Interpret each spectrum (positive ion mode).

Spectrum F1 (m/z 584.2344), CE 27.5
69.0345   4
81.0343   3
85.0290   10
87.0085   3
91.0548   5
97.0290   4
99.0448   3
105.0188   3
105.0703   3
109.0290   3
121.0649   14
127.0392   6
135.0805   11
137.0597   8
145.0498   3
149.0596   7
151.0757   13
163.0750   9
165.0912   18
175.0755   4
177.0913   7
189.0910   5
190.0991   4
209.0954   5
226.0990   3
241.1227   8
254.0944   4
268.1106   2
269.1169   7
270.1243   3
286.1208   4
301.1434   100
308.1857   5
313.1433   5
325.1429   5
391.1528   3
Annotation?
C27H38NO13+; most likely C27H34O13 as [M+NH4]+. No structure assigned. Estimated probability 0.75.
Assigned peaks: 325.1429 = C20H21O4+ | 313.1433 = C19H21O4+ | 308.1857 = C17H26NO4+ | 301.1434 = C18H21O4+ | 269.1169 = C17H17O3+ | 241.1227 = C16H17O2+ | 209.0954 = C15H13O+ | 189.0910 = C12H13O2+ | 177.0913 = C11H13O2+ | 175.0755 = C11H11O2+ | 165.0912 = C10H13O2+ | 163.0750 = C10H11O2+ | 151.0757 = C9H11O2+ | 149.0596 = C9H9O2+ | 137.0597 = C8H9O2+ | 135.0805 = C9H11O+ | 127.0392 = C6H7O3+ | 121.0649 = C8H9O+ | 91.0548 = C7H7+ | 85.0290 = C4H5O2+ | 69.0345 = C4H5O+

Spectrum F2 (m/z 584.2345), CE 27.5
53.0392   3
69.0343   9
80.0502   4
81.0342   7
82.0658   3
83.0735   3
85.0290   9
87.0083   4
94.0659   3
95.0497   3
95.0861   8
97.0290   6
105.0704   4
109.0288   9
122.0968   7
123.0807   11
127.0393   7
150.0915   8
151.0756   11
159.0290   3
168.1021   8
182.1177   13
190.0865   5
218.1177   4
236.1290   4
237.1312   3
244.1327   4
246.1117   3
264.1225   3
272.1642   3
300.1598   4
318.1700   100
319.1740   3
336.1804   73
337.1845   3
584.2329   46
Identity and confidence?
Best ion formula, uncertain: C27H38NO13+. Estimated probability 0.75.
Assigned peaks: 584.2329 = C27H38NO13+ (precursor) | 336.1804 = C18H26NO5+ | 318.1700 = C18H24NO4+ | 218.1177 = C13H16NO2+ | 190.0865 = C11H12NO2+ | 182.1177 = C10H16NO2+ | 168.1021 = C9H14NO2+ | 151.0756 = C9H11O2+ | 150.0915 = C9H12NO+ | 127.0393 = C6H7O3+ | 123.0807 = C8H11O+ | 122.0968 = C8H12N+ | 109.0288 = C6H5O2+ | 97.0290 = C5H5O2+ | 95.0861 = C7H11+ | 87.0083 = C3H3O3+ | 85.0290 = C4H5O2+ | 81.0342 = C5H5O+ | 69.0343 = C4H5O+

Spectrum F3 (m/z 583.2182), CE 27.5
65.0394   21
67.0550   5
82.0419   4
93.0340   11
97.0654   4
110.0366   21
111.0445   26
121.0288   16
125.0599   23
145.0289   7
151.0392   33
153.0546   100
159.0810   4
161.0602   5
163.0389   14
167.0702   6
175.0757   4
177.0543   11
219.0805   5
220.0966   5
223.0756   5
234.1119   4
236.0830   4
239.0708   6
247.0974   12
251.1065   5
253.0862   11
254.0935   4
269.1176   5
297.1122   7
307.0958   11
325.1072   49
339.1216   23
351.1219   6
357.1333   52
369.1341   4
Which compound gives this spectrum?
Best ion formula, uncertain: C31H35O11+. Estimated probability 0.81.
Assigned peaks: 369.1341 = C21H21O6+ | 357.1333 = C20H21O6+ | 351.1219 = C21H19O5+ | 339.1216 = C20H19O5+ | 325.1072 = C19H17O5+ | 307.0958 = C19H15O4+ | 297.1122 = C18H17O4+ | 269.1176 = C17H17O3+ | 253.0862 = C16H13O3+ | 251.1065 = C17H15O2+ | 247.0974 = C14H15O4+ | 239.0708 = C15H11O3+ | 223.0756 = C15H11O2+ | 219.0805 = C16H11O+ | 177.0543 = C10H9O3+ | 175.0757 = C11H11O2+ | 167.0702 = C9H11O3+ | 163.0389 = C9H7O3+ | 161.0602 = C10H9O2+ | 159.0810 = C11H11O+ | 153.0546 = C8H9O3+ | 151.0392 = C8H7O3+ | 145.0289 = C9H5O2+ | 125.0599 = C7H9O2+ | 121.0288 = C7H5O2+ | 111.0445 = C6H7O2+ | 110.0366 = C6H6O2+• | 97.0654 = C6H9O+ | 93.0340 = C6H5O+ | 67.0550 = C5H7+ | 65.0394 = C5H5+

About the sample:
Organism listed for the study: Stemona japonica
Acquired on: Q Exactive
Dataset: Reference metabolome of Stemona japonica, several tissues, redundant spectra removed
